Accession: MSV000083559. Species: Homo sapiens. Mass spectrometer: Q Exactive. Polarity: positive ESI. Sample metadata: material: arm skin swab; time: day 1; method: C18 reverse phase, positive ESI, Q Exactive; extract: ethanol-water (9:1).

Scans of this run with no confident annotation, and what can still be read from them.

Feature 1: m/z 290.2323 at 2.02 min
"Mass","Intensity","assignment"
"97.0649","33","C6H9O+"
"99.0442","46","C5H7O2+"
"109.0649","33","C7H9O+"
"111.0805","33","C7H11O+"
"121.0648","42","C8H9O+"
"123.0805","46",""
"127.0754","30","C7H11O2+"
"133.1014","31","C10H13+"
"141.0911","39","C8H13O2+"
"195.1017","41",""
"209.1538","100","C13H21O2+"
"217.1226","46",""
"227.1644","29","C13H23O3+"
"237.1122","64",""
"245.0962","32",""
"255.1225","57",""
"263.1066","66",""
"273.0905","94",""
Ion formula probably C15H32NO4+.

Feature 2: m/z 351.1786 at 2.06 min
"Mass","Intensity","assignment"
"71.0496","1","C4H7O+"
"81.0702","1","C6H9+"
"93.0700","1","C7H9+"
"95.0493","1","C6H7O+"
"95.0855","1","C7H11+"
"99.0442","3","C5H7O2+"
"107.0853","1","C8H11+"
"109.0649","2","C7H9O+"
"123.0808","1",""
"125.0961","2",""
"141.0548","1","C7H9O3+"
"143.0943","1",""
"173.0356","2",""
"202.1078","1",""
"293.1354","3","C14H22NaO5+"
"317.1585","1",""
"333.1674","2","C17H26NaO5+"
"351.1785","100","precursor"
Ion formula probably C17H28NaO6+.

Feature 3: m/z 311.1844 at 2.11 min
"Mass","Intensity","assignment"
"71.0495","40","C4H7O+"
"93.0700","44","C7H9+"
"95.0856","40","C7H11+"
"99.0441","75","C5H7O2+"
"107.0856","50","C8H11+"
"109.0649","52","C7H9O+"
"109.1012","36","C8H13+"
"123.0805","78",""
"125.0962","100",""
"127.1118","46","C8H15O+"
"151.0755","44","C9H11O2+"
"153.0912","41","C9H13O2+"
"155.1068","40","C9H15O2+"
"165.0912","61","C10H13O2+"
"165.1275","44","C11H17O+"
"189.1277","45","C13H17O+"
"275.1639","46","C17H23O3+"
"311.1832","82","precursor"
Ion formula probably C17H27O5+.

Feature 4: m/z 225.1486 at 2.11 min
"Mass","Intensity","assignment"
"98.0601","21",""
"99.0441","60","C5H7O2+"
"107.0856","29","C8H11+"
"109.0649","21","C7H9O+"
"116.0706","43",""
"119.0856","32","C9H11+"
"121.1012","27",""
"123.0805","38",""
"125.0961","44",""
"147.1169","25","C11H15+"
"149.0962","100","C10H13O+"
"161.0962","39","C11H13O+"
"165.1275","19","C11H17O+"
"167.1068","36","C10H15O2+"
"179.1067","57","C11H15O2+"
"189.1274","20","C13H17O+"
"207.1020","28",""
"207.1380","55","C13H19O2+"
Likely formula C13H20O3 ([M+H]+, ion C13H21O3+).

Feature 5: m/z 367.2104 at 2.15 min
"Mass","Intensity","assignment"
"87.0442","3","C4H7O2+"
"89.0598","2","C4H9O2+"
"93.0698","1","C7H9+"
"95.0492","2","C6H7O+"
"99.0441","3","C5H7O2+"
"109.0649","2","C7H9O+"
"123.0806","2",""
"165.0912","2","C10H13O2+"
"183.1017","1","C10H15O3+"
"211.0942","2",""
"225.0733","2",""
"235.0942","5",""
"251.0888","5",""
"309.1300","2",""
"309.1670","1",""
"349.1622","4",""
"349.1999","5","C20H29O5+"
"367.2101","100","precursor"
Likely formula C20H30O6 ([M+H]+, ion C20H31O6+). A better scan would help confirm this.

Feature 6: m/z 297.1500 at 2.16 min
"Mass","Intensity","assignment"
"71.0495","6","C4H7O+"
"105.0699","7","C8H9+"
"107.0492","54","C7H7O+"
"121.0649","6","C8H9O+"
"123.0441","10","C7H7O2+"
"131.0492","40","C9H7O+"
"132.0574","20","C9H8O+•"
"133.0649","100","C9H9O+"
"134.0682","10",""
"149.0599","11","C9H9O2+"
"159.0806","7","C11H11O+"
"177.0912","11","C11H13O2+"
"199.0754","15","C13H11O2+"
"211.0757","18","C14H11O2+"
"225.0912","7","C15H13O2+"
"237.0911","22","C16H13O2+"
"279.1373","33","C19H19O2+"
"280.1405","7",""
Likely formula C19H20O3 ([M+H]+, ion C19H21O3+).

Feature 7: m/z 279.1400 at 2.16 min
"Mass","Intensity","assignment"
"97.1013","38","C7H13+"
"99.0442","12","C5H7O2+"
"107.0492","17","C7H7O+"
"107.0856","17","C8H11+"
"125.0962","68",""
"131.0493","20","C9H7O+"
"132.0574","12","C9H8O+•"
"135.0804","14","C9H11O+"
"171.1017","22",""
"189.1122","67",""
"199.0755","13","C13H11O2+"
"211.0755","43","C14H11O2+"
"225.0913","60","C15H13O2+"
"227.1281","100",""
"237.0913","35","C16H13O2+"
"245.1384","97",""
"258.0829","22",""
"279.1403","48","precursor"
Ion formula probably C19H19O2+.

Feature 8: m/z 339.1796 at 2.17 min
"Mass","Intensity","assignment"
"81.0702","3","C6H9+"
"89.0598","15","C4H9O2+"
"93.0700","4","C7H9+"
"95.0492","4","C6H7O+"
"95.0855","3","C7H11+"
"99.0442","7","C5H7O2+"
"109.0650","5","C7H9O+"
"111.0806","3","C7H11O+"
"123.0806","5",""
"125.0963","3",""
"133.0860","5","C6H13O3+"
"149.0961","3","C10H13O+"
"153.0911","3","C9H13O2+"
"165.0910","3","C10H13O2+"
"181.0496","5","C9H9O4+"
"303.1570","3",""
"321.1681","6","C16H26NaO5+"
"339.1780","100","precursor"
Ion formula probably C16H28NaO6+. A better scan would help confirm this.
